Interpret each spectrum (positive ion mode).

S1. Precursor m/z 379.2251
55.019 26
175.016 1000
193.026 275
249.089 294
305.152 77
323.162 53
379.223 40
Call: Ranked ion formulas (unconfirmed): C18H36O6P+ (94% of fragment height). RT 307 s.

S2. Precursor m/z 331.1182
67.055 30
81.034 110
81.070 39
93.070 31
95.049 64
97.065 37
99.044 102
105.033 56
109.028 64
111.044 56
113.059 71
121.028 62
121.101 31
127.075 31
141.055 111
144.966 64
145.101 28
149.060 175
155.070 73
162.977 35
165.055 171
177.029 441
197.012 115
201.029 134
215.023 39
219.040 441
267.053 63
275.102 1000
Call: Low-mass fragments fit 141.055 C7H9O3+, 113.059 C6H9O2+, 111.044 C6H7O2+, 109.028 C6H5O2+, 105.033 C7H5O+, 99.044 C5H7O2+, 95.049 C6H7O+, 81.034 C5H5O+. RT 301 s.

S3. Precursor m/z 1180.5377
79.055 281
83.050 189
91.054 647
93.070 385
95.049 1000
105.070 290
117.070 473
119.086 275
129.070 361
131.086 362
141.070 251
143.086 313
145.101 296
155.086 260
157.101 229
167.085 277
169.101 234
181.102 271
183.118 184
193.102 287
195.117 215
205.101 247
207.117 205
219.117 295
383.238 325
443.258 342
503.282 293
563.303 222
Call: Low-mass fragments fit 169.101 C13H13+, 157.101 C12H13+, 155.086 C12H11+, 145.101 C11H13+, 143.086 C11H11+, 141.070 C11H9+, 131.086 C10H11+, 129.070 C10H9+, 119.086 C9H11+, 117.070 C9H9+, 105.070 C8H9+, 95.049 C6H7O+, 93.070 C7H9+, 91.054 C7H7+, 83.050 C5H7O+, 79.055 C6H7+. RT 300 s.

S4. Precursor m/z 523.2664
55.018 61 C3H3O+
57.070 52 C4H9+
101.024 43 C4H5O3+
145.005 60 C5H6O3P+
149.060 28
152.995 133 C3H6O5P+
162.979 117 C4H4O5P+
180.990 607 C4H6O6P+
188.995 46 C6H6O5P+
191.011 61 C6H8O5P+
199.000 30
207.005 45 C6H8O6P+
216.990 89 C7H6O6P+
219.006 123 C7H8O6P+
235.001 486 C7H8O7P+
237.053 86 C8H14O6P+
244.985 194 C8H6O7P+
262.996 1000 C8H8O8P+
275.069 23
291.064 21
319.059 177
337.069 22
375.121 66
393.132 53 C16H26O9P+ (C8H18O lost)
449.194 79 C20H34O9P+ (C4H10O lost)
Call: Tentative composition C24H44O10P+. (p = 0.57). RT 294 s.
Chance of each structure for C24H43O10P [M+H]+: CCCCOC(=O)CC(C(=O)OCCCC)P(=O)(O)C(CC(=O)OCCCC)C(=O)OCCCC (in silico) 22%; not listed 78%

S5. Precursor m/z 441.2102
57.070 65 C4H9+
60.081 152
62.061 79
67.055 99 C5H7+
69.070 92 C5H9+
71.086 79 C5H11+
81.070 238 C6H9+
83.086 115 C6H11+
85.029 1000 C4H5O2+
86.032 119
93.070 60 C7H9+
95.086 232 C7H11+
97.101 76 C7H13+
107.086 120 C8H11+
109.101 170 C8H13+
121.101 105 C9H13+
123.117 119 C9H15+
135.117 86 C10H15+
137.133 64 C10H17+
145.050 74 C6H9O4+
149.133 78 C11H17+
161.133 68 C12H17+
165.091 287 C10H13O2+
179.071 490 C10H11O3+
299.259 99
300.262 584
423.323 93
441.211 828 precursor
Call: Tentative composition C20H34NaO9+. This scan alone may not settle the call. (p = 0.73). RT 295 s.

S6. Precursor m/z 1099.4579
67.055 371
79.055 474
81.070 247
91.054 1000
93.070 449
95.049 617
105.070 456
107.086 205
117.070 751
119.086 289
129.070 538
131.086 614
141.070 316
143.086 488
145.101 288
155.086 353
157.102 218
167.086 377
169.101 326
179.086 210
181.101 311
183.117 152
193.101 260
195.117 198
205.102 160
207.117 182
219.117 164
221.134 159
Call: Low-mass fragments fit 169.101 C13H13+, 157.102 C12H13+, 155.086 C12H11+, 145.101 C11H13+, 143.086 C11H11+, 141.070 C11H9+, 131.086 C10H11+, 129.070 C10H9+, 119.086 C9H11+, 117.070 C9H9+, 107.086 C8H11+, 105.070 C8H9+, 95.049 C6H7O+, 93.070 C7H9+, 91.054 C7H7+, 81.070 C6H9+, 79.055 C6H7+, 67.055 C5H7+. RT 295 s.

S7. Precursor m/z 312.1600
69.070 161 C5H9+
84.081 63 C5H10N+ tetrahydropyridinium (piperidine type)
86.097 80 C5H12N+
112.076 537 C6H10NO+
131.049 83 C9H7O+ (C10H15NO2 lost)
141.070 207 C11H9+ (C8H13NO3 lost)
161.060 59 C10H9O2+ (C9H13NO lost)
164.107 42 C10H14NO+ (C9H8O2 lost)
169.065 540 C12H9O+ (C7H13NO2 lost)
187.076 27
197.060 196 C13H9O2+ (C6H13NO lost)
199.076 225 C13H11O2+ (C6H11NO lost)
227.071 1000 C14H11O3+ (C5H11N lost)
312.160 214 precursor
Call: Likely Piperettine, O=C(C=CC=CC=Cc1ccc2c(c1)OCO2)N1CCCCC1 (C19H21NO3, [M+H]+). Likely class: Benzodioxoles. (p = 0.72). RT 294 s.
Chance of each structure for C19H21NO3 [M+H]+: Piperettine, O=C(C=CC=CC=Cc1ccc2c(c1)OCO2)N1CCCCC1 72%; not listed 28%

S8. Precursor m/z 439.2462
55.055 69 C4H7+
81.070 25
95.086 26
99.044 24
107.086 30
109.102 31
121.101 24
128.032 31
133.101 25
134.984 22
135.117 22
152.995 160 C3H6O5P+
155.070 31
159.117 21
162.979 165 C4H4O5P+
165.092 35
180.990 1000 C4H6O6P+
191.180 21
199.000 76 C4H8O7P+
235.037 145 C8H12O6P+
237.052 131 C8H14O6P+
255.063 36
291.100 31
293.116 26
309.111 30
311.126 65 C12H24O7P+ (C8H16O lost)
352.247 33
367.189 21
Call: Ion C20H40O8P+, likely [M+H]+ of C20H39O8P; structure open. (p = 0.78). RT 305 s.
Chance of each structure for C20H39O8P [M+H]+: CCCCOC(=O)C(CC(=O)OCCCCO)P(=O)(OCCCC)OCCCC (in silico) 12%; CCCCOC(=O)C(CC(=O)OCC(O)CC)P(=O)(OCCCC)OCCCC (in silico) 3%; not listed 85%

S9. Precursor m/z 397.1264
60.081 41
69.070 23
81.070 24
85.029 275 C4H5O2+
86.032 25
95.086 25
105.034 187 C7H5O+
109.101 21
163.076 160 C10H11O2+
173.021 22
231.063 101 C11H12NaO4+ (C9H10O3 lost)
245.079 1000 C12H14NaO4+ (C8H8O3 lost)
Call: Ion C20H22NaO7+, likely [M+Na]+ of C20H22O7; structure open. (p = 0.72). RT 306 s.

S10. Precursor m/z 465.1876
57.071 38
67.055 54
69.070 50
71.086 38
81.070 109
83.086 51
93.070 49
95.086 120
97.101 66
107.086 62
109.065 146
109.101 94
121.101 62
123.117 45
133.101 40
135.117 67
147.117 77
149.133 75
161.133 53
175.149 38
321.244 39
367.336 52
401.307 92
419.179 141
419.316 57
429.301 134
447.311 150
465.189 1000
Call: Low-mass fragments fit 161.133 C12H17+, 149.133 C11H17+, 147.117 C11H15+, 135.117 C10H15+, 133.101 C10H13+, 123.117 C9H15+, 121.101 C9H13+, 109.101 C8H13+, 109.065 C7H9O+, 107.086 C8H11+, 97.101 C7H13+, 95.086 C7H11+, 93.070 C7H9+, 83.086 C6H11+, 81.070 C6H9+, 71.086 C5H11+, 69.070 C5H9+, 67.055 C5H7+. RT 309 s.

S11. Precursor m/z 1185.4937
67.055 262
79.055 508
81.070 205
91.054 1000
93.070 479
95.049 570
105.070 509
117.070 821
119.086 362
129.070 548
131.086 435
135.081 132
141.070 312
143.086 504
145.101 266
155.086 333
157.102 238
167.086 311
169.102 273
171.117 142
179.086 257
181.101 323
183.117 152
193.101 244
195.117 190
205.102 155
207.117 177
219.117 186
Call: Low-mass fragments fit 171.117 C13H15+, 169.102 C13H13+, 157.102 C12H13+, 155.086 C12H11+, 145.101 C11H13+, 143.086 C11H11+, 141.070 C11H9+, 135.081 C9H11O+, 131.086 C10H11+, 129.070 C10H9+, 119.086 C9H11+, 117.070 C9H9+, 105.070 C8H9+, 95.049 C6H7O+, 93.070 C7H9+, 91.054 C7H7+, 81.070 C6H9+, 79.055 C6H7+, 67.055 C5H7+. RT 300 s.

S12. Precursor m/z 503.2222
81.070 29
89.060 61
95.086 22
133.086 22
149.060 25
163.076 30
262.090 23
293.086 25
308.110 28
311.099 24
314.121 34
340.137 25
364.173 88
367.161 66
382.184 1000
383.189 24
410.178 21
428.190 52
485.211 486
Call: Ranked ion formulas (unconfirmed): C20H36N2NaO11+ (97% of fragment height); C26H35N2O6S+ (94% of fragment height). The first would be C20H36N2O11 as [M+Na]+. Under C20H36N2NaO11+: fragments: 485.211 C20H34N2NaO10+, 428.190 C18H31NNaO9+, 382.184 C17H29NNaO7+, 367.161 C15H27O10+, 364.173 C17H27NNaO6+, 89.060 C4H9O2+. Losses from the precursor: H2O to 485.211. RT 307 s.

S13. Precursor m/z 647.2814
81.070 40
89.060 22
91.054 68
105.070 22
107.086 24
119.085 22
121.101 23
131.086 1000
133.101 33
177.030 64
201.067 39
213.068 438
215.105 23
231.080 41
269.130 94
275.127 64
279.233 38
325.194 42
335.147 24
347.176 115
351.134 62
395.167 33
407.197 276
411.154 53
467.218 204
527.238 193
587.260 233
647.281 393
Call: Losses from the precursor: C2H4O2 to 587.260, C6H12O6 to 467.218. Low-mass fragments fit 131.086 C10H11+, 91.054 C7H7+. RT 295 s.

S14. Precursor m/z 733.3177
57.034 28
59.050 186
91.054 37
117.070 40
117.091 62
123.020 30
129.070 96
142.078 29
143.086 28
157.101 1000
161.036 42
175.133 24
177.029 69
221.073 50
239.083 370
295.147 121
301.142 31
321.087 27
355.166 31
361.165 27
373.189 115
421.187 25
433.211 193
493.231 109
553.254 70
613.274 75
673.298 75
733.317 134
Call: Low-mass fragments fit 157.101 C12H13+, 129.070 C10H9+, 117.091 C6H13O2+, 59.050 C3H7O+. RT 301 s.

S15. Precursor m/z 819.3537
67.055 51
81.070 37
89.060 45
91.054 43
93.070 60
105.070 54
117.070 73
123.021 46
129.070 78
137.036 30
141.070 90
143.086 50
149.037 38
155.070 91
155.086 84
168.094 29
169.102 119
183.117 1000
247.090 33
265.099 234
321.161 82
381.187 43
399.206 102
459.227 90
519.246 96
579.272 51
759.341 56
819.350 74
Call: Low-mass fragments fit 169.102 C13H13+, 155.086 C12H11+, 155.070 C8H11O3+, 143.086 C11H11+, 141.070 C11H9+, 129.070 C10H9+, 117.070 C9H9+, 105.070 C8H9+, 93.070 C7H9+, 67.055 C5H7+. RT 307 s.

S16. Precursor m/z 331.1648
67.055 19 C5H7+
71.049 29 C4H7O+
81.034 55 C5H5O+
81.070 27 C6H9+
85.028 20 C4H5O2+
93.070 15
95.049 38 C6H7O+
95.085 18 C7H11+
99.044 48 C5H7O2+
109.029 43 C6H5O2+
111.044 20 C6H7O2+
113.059 39 C6H9O2+
123.044 17 C7H7O2+
125.060 18 C7H9O2+
141.055 58
144.966 22 C2H3NaO4P+ (C12H26O lost)
149.059 28 C9H9O2+ (C5H20NaO3P lost)
155.070 52
165.054 22
177.029 143 C4H11NaO4P+ (C10H18O lost)
197.012 49
201.028 36
219.040 143 C6H13NaO5P+ (C8H16 lost)
257.153 20 C10H26O5P+ (C4H3Na lost)
267.054 47
275.102 376 C10H21NaO5P+ (C4H8 lost)
313.217 21
331.163 1000 precursor
Call: Ion C14H29NaO5P+, likely [M+Na]+ of C14H29O5P; structure open. This scan alone may not settle the call. (p = 0.80). RT 302 s.
Chance of each structure for C14H29O5P [M+Na]+: butyl 2-dibutoxyphosphorylacetate, CCCCOC(=O)CP(=O)(OCCCC)OCCCC 22%; not listed 78%

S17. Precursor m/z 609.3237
55.055 64 C4H7+
57.071 47 C4H9+
59.049 52 C3H7O+
65.980 49
67.055 179 C5H7+
69.034 67 C4H5O+
71.050 53 C4H7O+
79.054 121 C6H7+
81.070 85 C6H9+
82.977 52
83.086 140 C6H11+
91.054 54 C7H7+
93.070 86 C7H9+
95.086 66 C7H11+
97.101 460 C7H13+
107.085 96 C8H11+
109.101 206 C8H13+
125.096 428 C8H13O+
189.112 383 C9H17O4+
195.100 214 C9H16NaO3+
211.095 351 C9H16NaO4+
227.128 496 C12H19O4+
333.722 62
421.217 462
437.215 197 C21H34NaO8+ (C9H16O3 lost)
475.338 53
581.077 64
609.326 1000 precursor
Call: Tentative composition C30H50NaO11+. Another ion of the same compound would help confirm this. (p = 0.71). RT 302 s.

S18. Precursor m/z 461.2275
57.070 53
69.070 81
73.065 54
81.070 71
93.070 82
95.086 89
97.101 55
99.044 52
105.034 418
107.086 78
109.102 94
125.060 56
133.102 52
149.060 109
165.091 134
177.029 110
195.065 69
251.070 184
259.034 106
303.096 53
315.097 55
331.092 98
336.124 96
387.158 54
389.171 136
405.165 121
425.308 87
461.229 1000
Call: Losses from the precursor: C4H8 to 405.165. Low-mass fragments fit 165.091 C10H13O2+, 133.102 C10H13+, 125.060 C7H9O2+, 109.102 C8H13+, 107.086 C8H11+, 99.044 C5H7O2+, 97.101 C7H13+, 95.086 C7H11+, 93.070 C7H9+, 81.070 C6H9+, 73.065 C4H9O+, 69.070 C5H9+, 57.070 C4H9+. RT 299 s.

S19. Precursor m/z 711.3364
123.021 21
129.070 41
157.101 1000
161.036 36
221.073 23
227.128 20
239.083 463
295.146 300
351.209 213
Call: Ranked ion formulas (unconfirmed): C37H52NaO12+ (94% of fragment height). Low-mass fragments fit 157.101 C12H13+. RT 302 s.

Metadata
Sample origin: Homo sapiens
Mass spectrometer: Q Exactive
Preparation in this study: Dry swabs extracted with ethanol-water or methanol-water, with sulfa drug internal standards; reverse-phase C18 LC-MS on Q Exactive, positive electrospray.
This injection: treatment: bacteriophage therapy with antibiotics; method: C18 reverse phase, positive ESI, Q Exactive; material: feces swab; extract: ethanol-water (9:1); clinical group: Staphylococcus aureus device infection; time: day 6
Study: Bacteriophage
Accession: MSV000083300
